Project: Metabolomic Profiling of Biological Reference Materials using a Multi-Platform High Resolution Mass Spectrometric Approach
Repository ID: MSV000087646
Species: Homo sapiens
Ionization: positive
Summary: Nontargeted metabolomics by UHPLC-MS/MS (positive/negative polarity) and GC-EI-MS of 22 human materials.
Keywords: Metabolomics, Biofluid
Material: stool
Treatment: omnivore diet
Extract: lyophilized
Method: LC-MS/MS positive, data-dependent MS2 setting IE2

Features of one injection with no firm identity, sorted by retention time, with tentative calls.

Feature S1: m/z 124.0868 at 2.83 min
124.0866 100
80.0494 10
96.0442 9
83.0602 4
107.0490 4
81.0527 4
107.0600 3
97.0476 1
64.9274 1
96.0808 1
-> Composition C6H10N3+; not identified further.

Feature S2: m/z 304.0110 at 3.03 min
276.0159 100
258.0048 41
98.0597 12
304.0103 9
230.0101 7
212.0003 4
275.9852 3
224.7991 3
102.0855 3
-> Neutral losses: CO to 276.0159, CH2O2 to 258.0048. By mass alone: 98.0597 C5H8NO+.

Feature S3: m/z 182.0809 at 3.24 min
182.0807 100 precursor
96.0442 81 C5H6NO+
87.0439 63 C4H7O2+
139.9820 48
116.9659 25
156.9974 12
56.0496 5 C3H6N+
122.0590 2
164.0712 2
136.0422 2
89.9570 2
-> Ion C9H12NO3+, likely [M+H]+ of C9H11NO3; structure open. A better scan would help confirm this. Confidence 0.84.

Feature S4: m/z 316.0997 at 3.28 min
316.0996 100 precursor
298.0892 52 C11H17NNaO7+
208.0575 43 C8H11NNaO4+
226.0687 26 C8H13NNaO5+
113.0207 11 C3H6NaO3+
179.0341 10 C9H7O4+
83.0102 8 C2H4NaO2+
244.0787 7 C8H15NNaO6+
178.0479 4 C7H9NNaO3+
256.0719 4
202.0189 4
105.8661 4
61.0678 4
125.0698 4
93.0335 4 C6H5O+
51.0696 3
54.0849 3
-> [M+Na]+ of C11H19NO8; best candidate, uncertain: N-Acetylmuramic Acid, CC(=O)NC1C(O)OC(CO)C(O)C1OC(C)C(=O)O. Likely class: Organooxygen compounds. Confidence 0.56.
Candidates for C11H19NO8 [M+Na]+, with the chance of each: N-Acetylmuramic Acid, CC(=O)NC1C(O)OC(CO)C(O)C1OC(C)C(=O)O: 0.71; 2-Acetamido-4-O-(1-carboxyethyl)-2-deoxyglucose, CC(=O)NC1C(O)OC(CO)C(OC(C)C(=O)O)C1O: 0.05; CC(=O)NC(C=O)C(OCCC(=O)O)C(O)C(O)CO: 0.03; not listed: 0.21

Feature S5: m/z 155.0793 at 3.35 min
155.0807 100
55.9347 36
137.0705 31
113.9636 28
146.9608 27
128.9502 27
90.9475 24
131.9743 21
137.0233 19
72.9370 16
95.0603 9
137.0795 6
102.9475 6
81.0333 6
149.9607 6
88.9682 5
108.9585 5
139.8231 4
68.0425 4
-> By mass alone: 137.0705 C7H9N2O+.

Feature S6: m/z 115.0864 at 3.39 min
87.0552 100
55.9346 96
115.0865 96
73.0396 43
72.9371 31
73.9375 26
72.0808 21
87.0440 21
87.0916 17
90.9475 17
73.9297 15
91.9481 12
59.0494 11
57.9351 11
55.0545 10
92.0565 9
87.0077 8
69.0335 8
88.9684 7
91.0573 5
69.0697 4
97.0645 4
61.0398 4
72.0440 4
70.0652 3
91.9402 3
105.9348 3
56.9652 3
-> Ion C5H11N2O+, likely [M+H]+ of C5H10N2O; structure open.

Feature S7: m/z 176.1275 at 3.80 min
176.1278 100 precursor
140.1068 37 C8H14NO+
158.1173 16 C8H16NO2+
101.0598 13 C5H9O2+
76.0756 10 C3H10NO+
58.0653 10 C3H8N+
112.1120 9 C7H14N+
125.0022 5
55.0546 4 C4H7+
50.0470 2
-> [M+H]+ of C8H17NO3; best candidate, uncertain: 5-(2-hydroxypropylamino)pentanoic acid, CC(O)CNCCCCC(=O)O. Confidence 0.64.
Candidates for C8H17NO3 [M+H]+, with the chance of each: 5-(2-hydroxypropylamino)pentanoic acid, CC(O)CNCCCCC(=O)O: 0.64; not listed: 0.36

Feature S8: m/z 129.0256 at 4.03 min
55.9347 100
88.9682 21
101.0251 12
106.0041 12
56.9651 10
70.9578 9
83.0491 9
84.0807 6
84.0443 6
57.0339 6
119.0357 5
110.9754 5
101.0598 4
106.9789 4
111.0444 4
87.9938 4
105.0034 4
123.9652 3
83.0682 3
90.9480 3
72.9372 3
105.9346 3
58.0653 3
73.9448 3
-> By mass alone: 84.0443 C4H6NO+, 83.0491 C5H7O+, 57.0339 C3H5O+.

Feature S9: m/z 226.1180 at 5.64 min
141.9777 100
156.0763 60 C6H10N3O2+
110.0711 42 C5H8N3+
180.1136 22 C9H14N3O+
180.0652 19 C9H10NO3+
96.0442 16 C5H6NO+
158.9937 12
184.0250 12
169.0975 11 C8H13N2O2+
118.9619 9
201.0414 9
208.1081 8 C10H14N3O2+
116.9660 6
85.0645 6 C5H9O+
203.0590 4
73.0035 4
-> Ion C10H16N3O3+, likely [M+H]+ of C10H15N3O3; structure open. Likely class: Carboxylic acids and derivatives. Confidence 0.98.

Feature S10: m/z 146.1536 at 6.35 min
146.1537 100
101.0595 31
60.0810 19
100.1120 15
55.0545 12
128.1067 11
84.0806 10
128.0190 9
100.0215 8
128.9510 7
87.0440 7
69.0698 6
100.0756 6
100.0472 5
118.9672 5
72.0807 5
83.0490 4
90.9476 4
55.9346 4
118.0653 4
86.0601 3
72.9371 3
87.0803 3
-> Ion C8H20NO+, likely [M+H]+ of C8H19NO; structure open.

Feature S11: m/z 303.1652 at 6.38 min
186.1234 100 C8H16N3O2+
214.1178 23 C9H16N3O3+
72.0807 15 C4H10N+
269.1120 13
75.0553 12 C2H7N2O+
186.0872 12 C7H12N3O3+
152.0699 11 C8H10NO2+
169.0968 10 C8H13N2O2+
141.1017 8 C7H13N2O+
169.0603 8 C7H9N2O3+
86.0962 7 C5H12N+
199.1080 7 C9H15N2O3+
127.0863 6 C6H11N2O+
229.1175 5 C10H17N2O4+
87.0550 5 C3H7N2O+
-> Ion C12H23N4O5+, likely [M+H]+ of C12H22N4O5; structure open. Confidence 0.83.
Candidates for C12H22N4O5 [M+H]+, with the chance of each: Val-Asn-Ala, CC(NC(=O)C(CC(N)=O)NC(=O)C(N)C(C)C)C(=O)O: 0.14; CC(N)C(=O)NC(C)C(=O)NC(C)C(=O)NC(C)C1OO1: 0.08; Asn-Val-Ala, CC(NC(=O)C(NC(=O)C(N)CC(N)=O)C(C)C)C(=O)O: 0.08; CC(NC(=O)C(NC(=O)C(C)NC(N)=O)C(C)C)C(=O)O (in silico): 0.04; CC(NC(=O)C(NC(=O)CNC(=O)CN)C(C)C)C(=O)O (in silico): 0.03; not listed: 0.63

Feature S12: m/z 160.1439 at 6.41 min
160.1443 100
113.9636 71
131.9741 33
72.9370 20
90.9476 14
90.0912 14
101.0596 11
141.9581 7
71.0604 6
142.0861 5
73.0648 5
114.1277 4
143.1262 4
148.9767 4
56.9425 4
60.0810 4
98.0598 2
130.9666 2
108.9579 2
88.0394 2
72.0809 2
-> By mass alone: 114.1277 C7H16N+, 90.0912 C4H12NO+, 73.0648 C4H9O+, 71.0604 C3H7N2+, 60.0810 C3H10N+.

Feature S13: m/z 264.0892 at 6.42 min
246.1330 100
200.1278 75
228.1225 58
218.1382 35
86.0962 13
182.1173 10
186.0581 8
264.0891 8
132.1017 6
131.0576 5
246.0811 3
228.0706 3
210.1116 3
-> Composition C10H18NO5S+; not identified further. A better scan would help confirm this. Some main peaks are unassigned, so the spectrum may be mixed.

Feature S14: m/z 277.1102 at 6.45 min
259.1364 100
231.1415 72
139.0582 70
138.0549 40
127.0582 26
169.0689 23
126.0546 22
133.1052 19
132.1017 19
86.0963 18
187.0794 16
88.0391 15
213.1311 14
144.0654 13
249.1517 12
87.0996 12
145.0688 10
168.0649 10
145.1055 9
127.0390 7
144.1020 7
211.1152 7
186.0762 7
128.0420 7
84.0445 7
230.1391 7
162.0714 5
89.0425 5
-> Possibly a dimer of the ion at 139.0582. Neutral losses: C5H8O4 to 145.0688. By mass alone: 127.0390 C6H7O3+, 88.0391 C3H6NO2+, 86.0963 C5H12N+, 84.0445 C4H6NO+. Commonly read as 86.0963 (leucine or isoleucine immonium), though other structures fit.

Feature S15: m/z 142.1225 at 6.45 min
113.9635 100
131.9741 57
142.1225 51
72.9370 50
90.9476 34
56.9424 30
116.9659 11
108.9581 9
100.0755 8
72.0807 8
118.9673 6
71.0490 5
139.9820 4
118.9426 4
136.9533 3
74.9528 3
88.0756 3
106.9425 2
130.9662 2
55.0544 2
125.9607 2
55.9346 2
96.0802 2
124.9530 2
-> Likely inorganic or metal-containing ion. Confidence 0.80.
